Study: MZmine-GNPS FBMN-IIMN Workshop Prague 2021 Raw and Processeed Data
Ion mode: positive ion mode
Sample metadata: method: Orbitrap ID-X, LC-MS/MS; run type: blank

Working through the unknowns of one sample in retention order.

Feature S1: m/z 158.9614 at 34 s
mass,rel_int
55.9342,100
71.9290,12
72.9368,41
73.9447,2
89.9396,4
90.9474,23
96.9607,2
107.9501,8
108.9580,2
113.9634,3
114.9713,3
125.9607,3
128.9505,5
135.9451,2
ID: Reads as inorganic or metal-containing ion.

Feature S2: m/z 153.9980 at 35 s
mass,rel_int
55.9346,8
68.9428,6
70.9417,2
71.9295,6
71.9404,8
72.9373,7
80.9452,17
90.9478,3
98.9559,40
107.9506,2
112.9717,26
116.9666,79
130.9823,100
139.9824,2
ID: Reads as inorganic or metal-containing ion.

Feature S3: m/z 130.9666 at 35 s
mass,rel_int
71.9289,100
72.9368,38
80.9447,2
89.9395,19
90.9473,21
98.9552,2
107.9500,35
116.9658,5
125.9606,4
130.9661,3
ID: Reads as inorganic or metal-containing ion.

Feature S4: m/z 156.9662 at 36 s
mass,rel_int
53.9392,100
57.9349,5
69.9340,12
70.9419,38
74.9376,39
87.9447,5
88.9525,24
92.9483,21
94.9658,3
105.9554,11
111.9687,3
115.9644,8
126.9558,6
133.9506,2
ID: Reads as inorganic or metal-containing ion.

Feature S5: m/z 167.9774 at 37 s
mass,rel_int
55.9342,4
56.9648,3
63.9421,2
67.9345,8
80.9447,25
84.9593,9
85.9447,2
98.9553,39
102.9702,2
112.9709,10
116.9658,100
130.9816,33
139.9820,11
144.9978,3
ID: Reads as inorganic or metal-containing ion.

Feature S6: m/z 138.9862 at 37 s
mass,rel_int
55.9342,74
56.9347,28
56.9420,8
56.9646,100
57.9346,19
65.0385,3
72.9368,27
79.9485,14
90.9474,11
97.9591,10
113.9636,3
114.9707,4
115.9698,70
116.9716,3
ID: Reads as inorganic or metal-containing ion.

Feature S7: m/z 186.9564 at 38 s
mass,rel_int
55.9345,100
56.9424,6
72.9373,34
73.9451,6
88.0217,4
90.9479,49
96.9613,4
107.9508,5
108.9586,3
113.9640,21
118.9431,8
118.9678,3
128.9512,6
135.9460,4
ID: Reads as inorganic or metal-containing ion.

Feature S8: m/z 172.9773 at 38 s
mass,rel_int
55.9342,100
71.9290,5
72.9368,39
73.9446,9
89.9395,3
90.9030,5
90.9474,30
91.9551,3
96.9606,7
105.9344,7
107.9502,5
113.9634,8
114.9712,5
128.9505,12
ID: Reads as inorganic or metal-containing ion.

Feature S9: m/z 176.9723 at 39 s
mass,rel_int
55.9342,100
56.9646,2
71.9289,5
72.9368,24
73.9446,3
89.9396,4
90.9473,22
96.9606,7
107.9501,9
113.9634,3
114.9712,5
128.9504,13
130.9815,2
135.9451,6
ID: Reads as inorganic or metal-containing ion.

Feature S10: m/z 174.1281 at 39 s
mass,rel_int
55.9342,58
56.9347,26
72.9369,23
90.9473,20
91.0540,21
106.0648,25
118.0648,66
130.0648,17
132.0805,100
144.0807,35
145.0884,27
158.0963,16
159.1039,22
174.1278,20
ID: Ion C12H16N+, likely [M+H]+ of C12H15N; structure open.
Assigned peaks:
  m/z 174.1278 precursor
  m/z 159.1039 C11H13N+•
  m/z 158.0963 C11H12N+ (CH4 lost)
  m/z 145.0884 C10H11N+•
  m/z 144.0807 C10H10N+ (C2H6 lost)
  m/z 132.0805 C9H10N+ (C3H6 lost)
  m/z 130.0648 C9H8N+ (C3H8 lost)
  m/z 118.0648 C8H8N+ (C4H8 lost)
  m/z 106.0648 C7H8N+ (C5H8 lost)
  m/z 91.0540 C7H7+ (C5H9N lost)
Possible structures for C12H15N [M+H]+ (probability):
  0.46 2,2,4-Trimethyl-1,2-dihydroquinoline, CC1=CC(C)(C)Nc2ccccc21
  0.06 2,2,3-trimethyl-1H-quinoline, CC1=Cc2ccccc2NC1(C)C
  0.48 not listed

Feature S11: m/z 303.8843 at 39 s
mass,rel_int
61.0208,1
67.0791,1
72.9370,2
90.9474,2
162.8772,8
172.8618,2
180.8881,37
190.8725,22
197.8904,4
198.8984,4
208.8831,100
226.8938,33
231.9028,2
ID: Reads as inorganic or metal-containing ion.

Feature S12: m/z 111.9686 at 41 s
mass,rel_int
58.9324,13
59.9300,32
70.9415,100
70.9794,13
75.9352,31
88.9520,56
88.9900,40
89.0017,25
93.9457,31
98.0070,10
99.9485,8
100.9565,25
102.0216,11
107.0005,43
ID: Reads as inorganic or metal-containing ion. This scan alone may not settle the call.

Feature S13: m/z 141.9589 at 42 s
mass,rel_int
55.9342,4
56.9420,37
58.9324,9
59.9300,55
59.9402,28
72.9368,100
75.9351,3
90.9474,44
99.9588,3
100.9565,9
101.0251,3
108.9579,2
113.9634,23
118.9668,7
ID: Reads as inorganic or metal-containing ion.

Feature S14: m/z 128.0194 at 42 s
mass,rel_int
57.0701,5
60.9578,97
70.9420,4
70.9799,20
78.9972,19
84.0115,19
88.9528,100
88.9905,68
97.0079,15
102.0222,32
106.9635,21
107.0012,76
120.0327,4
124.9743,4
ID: Probably not a sample metabolite as such: magnesium adduct ion, MgC3H6NO3+. This scan alone may not settle the call.

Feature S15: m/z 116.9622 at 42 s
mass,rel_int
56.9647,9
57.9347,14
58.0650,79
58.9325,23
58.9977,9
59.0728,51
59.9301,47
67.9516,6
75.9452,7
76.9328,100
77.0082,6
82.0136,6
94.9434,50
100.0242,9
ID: Reads as inorganic or metal-containing ion.

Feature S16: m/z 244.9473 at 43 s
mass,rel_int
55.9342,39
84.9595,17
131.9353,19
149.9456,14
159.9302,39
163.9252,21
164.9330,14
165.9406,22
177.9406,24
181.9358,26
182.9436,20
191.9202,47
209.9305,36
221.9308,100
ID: Reads as inorganic or metal-containing ion.

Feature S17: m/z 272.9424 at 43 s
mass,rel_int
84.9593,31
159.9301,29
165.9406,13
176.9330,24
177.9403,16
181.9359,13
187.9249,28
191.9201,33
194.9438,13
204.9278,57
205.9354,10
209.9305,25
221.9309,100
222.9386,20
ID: Reads as inorganic or metal-containing ion.

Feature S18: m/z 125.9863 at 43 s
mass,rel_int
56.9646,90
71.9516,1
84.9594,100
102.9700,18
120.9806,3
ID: Reads as inorganic or metal-containing ion.

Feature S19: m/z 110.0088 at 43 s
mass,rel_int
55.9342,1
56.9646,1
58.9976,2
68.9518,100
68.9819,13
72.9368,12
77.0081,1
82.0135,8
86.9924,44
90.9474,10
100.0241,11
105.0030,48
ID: Probably not a sample metabolite as such: magnesium adduct ion, MgC3H4NO2+. This scan alone may not settle the call.

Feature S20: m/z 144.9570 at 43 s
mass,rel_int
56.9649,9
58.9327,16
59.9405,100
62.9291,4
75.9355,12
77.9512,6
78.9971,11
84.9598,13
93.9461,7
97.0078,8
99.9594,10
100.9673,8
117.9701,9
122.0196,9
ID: Reads as inorganic or metal-containing ion.

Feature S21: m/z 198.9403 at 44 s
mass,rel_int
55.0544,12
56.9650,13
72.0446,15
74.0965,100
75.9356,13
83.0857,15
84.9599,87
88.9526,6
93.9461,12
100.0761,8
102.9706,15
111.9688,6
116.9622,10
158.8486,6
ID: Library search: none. Formula: undetermined.

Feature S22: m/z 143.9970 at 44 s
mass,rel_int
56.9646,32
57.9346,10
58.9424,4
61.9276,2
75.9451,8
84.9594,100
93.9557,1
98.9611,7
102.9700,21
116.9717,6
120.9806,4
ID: Reads as inorganic or metal-containing ion.

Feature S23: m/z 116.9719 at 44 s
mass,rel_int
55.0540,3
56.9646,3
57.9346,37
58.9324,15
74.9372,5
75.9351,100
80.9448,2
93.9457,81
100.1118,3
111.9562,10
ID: Reads as inorganic or metal-containing ion.

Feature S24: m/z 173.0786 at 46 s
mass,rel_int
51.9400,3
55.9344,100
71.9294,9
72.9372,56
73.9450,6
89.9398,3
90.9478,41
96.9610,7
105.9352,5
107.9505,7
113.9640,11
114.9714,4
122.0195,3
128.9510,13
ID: Reads as inorganic or metal-containing ion.

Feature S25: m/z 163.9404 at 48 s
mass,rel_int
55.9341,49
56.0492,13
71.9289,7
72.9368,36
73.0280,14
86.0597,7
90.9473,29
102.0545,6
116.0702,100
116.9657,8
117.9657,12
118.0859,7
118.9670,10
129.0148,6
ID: Reads as inorganic or metal-containing ion. This scan alone may not settle the call.

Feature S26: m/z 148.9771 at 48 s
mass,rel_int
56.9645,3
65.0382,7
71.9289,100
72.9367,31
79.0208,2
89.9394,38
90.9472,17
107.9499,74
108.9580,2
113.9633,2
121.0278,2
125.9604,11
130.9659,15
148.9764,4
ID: Reads as inorganic or metal-containing ion.

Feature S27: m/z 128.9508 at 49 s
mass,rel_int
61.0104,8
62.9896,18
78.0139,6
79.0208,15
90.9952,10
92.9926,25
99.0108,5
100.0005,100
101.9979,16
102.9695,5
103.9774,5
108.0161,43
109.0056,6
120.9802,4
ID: Reads as inorganic or metal-containing ion. This scan alone may not settle the call.

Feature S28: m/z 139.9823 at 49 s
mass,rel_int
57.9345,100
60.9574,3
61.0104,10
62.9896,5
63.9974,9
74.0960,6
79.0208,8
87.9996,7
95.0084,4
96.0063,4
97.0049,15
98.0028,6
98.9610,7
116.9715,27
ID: Reads as inorganic or metal-containing ion. This scan alone may not settle the call.

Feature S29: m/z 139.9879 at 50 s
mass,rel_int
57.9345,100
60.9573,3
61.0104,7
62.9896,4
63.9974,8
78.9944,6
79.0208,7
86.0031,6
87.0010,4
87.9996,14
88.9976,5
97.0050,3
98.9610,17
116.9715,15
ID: Reads as inorganic or metal-containing ion.
